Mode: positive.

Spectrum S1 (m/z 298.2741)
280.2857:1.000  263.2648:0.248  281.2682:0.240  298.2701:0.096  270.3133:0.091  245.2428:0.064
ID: The ion is C18H36NO2+. This scan alone may not settle the call. Much of the strong signal is not assigned to this ion. RT 17.1 min.

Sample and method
Species: Homo sapiens
Mass spectrometer: LTQ Orbitrap Velos
Study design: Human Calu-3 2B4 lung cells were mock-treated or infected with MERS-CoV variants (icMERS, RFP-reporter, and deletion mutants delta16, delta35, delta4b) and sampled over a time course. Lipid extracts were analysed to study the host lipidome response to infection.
Time: 12 hours
Material: Calu-3 2B4 cells
Treatment: MERS-CoV delta16 mutant infection
Method: lipidomics, positive mode
Dataset: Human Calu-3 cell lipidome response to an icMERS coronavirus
